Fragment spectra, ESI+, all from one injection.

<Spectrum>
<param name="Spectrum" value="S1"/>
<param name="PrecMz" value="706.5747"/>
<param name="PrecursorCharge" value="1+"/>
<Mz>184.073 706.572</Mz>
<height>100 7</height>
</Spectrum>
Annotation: C39H81NO7P+; most likely C39H80NO7P as [M+H]+. No structure assigned. Class: Glycerophospholipids. This scan alone may not settle the call. Estimated probability 0.83.
Assigned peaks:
  706.572 C39H81NO7P+ (precursor)
  184.073 C5H15NO4P+

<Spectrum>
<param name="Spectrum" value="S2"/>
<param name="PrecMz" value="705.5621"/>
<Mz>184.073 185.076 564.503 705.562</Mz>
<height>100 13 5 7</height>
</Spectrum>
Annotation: Lipid PC O-31:1 (C39H78NO7P, [M+H]+); chains and positions are not fixed. The selected precursor is its M+1 isotope peak. Estimated probability 0.92.

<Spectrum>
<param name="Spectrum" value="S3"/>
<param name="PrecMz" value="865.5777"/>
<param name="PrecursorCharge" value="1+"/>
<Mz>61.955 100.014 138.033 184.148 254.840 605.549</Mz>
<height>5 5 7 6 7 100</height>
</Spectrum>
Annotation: C45H86O13P+; most likely C45H85O13P as [M+H]+. No structure assigned. Estimated probability 0.75.
Assigned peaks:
  605.549 C39H73O4+

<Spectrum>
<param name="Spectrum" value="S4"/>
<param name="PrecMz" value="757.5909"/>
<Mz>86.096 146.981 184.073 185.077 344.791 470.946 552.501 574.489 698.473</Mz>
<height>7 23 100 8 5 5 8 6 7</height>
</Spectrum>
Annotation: Tentative composition C43H83NO7P+.

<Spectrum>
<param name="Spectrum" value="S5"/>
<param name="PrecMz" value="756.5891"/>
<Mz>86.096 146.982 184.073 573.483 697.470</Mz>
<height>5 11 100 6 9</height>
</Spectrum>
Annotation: Tentative composition C43H83NO7P+.
Assigned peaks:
  184.073 C5H15NO4P+
  86.096 C5H12N+

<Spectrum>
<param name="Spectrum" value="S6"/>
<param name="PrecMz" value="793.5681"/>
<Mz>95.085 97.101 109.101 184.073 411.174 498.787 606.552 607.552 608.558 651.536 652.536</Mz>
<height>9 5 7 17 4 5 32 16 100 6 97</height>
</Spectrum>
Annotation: No formula scored well. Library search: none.

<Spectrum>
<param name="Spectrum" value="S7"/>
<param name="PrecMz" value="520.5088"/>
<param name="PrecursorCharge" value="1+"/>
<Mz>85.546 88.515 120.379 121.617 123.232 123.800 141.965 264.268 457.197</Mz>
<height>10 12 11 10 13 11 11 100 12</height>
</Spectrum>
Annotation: Ion formula C34H66NO2+; adduct and structure open. Class: Sphingolipids. Estimated probability 1.00.
Assigned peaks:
  264.268 C18H34N+

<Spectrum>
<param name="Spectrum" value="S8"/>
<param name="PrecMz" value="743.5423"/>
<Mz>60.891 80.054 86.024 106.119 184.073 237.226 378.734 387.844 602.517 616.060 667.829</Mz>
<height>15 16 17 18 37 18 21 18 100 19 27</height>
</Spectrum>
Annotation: Ion formula C41H77NO8P+; adduct and structure open. Class: Glycerophospholipids. The selected precursor is its M+1 isotope peak. Estimated probability 0.94.

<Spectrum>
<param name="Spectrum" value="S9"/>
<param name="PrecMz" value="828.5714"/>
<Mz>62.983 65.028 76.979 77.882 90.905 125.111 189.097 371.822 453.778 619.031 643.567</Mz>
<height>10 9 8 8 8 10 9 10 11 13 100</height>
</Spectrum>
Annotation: Tentative composition C43H84NNaO10P+. Another ion of the same compound would help confirm this. Estimated probability 0.87.
Assigned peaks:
  643.567 C42H75O4+
  62.983 C2NaO+

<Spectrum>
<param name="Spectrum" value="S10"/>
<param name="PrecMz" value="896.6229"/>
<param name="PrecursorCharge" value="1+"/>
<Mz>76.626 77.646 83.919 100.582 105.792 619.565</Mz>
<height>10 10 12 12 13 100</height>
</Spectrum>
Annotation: C46H91NO13P+; most likely C46H87O13P as [M+NH4]+. No structure assigned. This scan alone may not settle the call. Estimated probability 0.74.
Assigned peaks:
  619.565 C40H75O4+

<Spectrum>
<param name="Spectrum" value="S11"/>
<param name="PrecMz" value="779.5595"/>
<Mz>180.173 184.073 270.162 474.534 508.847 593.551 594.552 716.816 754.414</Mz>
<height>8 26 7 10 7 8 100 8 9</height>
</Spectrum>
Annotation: Tentative composition C41H81NO10P+. The selected precursor is its M+1 isotope peak.

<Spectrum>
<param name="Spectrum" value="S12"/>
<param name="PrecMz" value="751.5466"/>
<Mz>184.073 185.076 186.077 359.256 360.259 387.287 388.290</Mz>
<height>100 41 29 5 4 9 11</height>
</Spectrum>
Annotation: Tentative composition C43H77NO7P+. Class: Glycerophospholipids. The selected precursor is its M+1 isotope peak. Estimated probability 0.81.

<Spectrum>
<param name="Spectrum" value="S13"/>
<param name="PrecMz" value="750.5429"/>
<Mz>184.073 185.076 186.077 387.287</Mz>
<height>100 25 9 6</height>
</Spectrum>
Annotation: Tentative composition C43H77NO7P+. Class: Glycerophospholipids. Estimated probability 0.82.
Assigned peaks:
  387.287 C25H39O3+
  184.073 C5H15NO4P+

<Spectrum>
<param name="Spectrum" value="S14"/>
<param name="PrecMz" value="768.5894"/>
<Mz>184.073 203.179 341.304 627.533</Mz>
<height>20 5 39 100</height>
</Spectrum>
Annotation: Tentative composition C44H83NO7P+. Class: Glycerophospholipids. This scan alone may not settle the call. Estimated probability 0.80.
Assigned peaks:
  627.533 C41H71O4+
  341.304 C21H41O3+
  203.179 C15H23+
  184.073 C5H15NO4P+

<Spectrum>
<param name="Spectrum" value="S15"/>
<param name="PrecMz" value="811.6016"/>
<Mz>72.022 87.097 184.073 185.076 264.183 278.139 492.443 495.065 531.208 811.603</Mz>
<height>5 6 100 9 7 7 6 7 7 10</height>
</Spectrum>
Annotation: Likely the lipid PC 38:4 (C46H84NO8P, [M+H]+). The selected precursor is its M+1 isotope peak. Estimated probability 0.74.

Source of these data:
Species: Homo sapiens
MS platform: Thermo Q Exactive Orbitrap
Material: prostate cancer cells
Strain: CWR22res
Genotype: THEM6 overexpression
Extract: butanol-methanol 1:1
Sample metadata: condition: CWR22res_T6_OE; chromatography: Reversed phase; Acquity CSH C18 (100 x 2.1mm, 1.7um)
Data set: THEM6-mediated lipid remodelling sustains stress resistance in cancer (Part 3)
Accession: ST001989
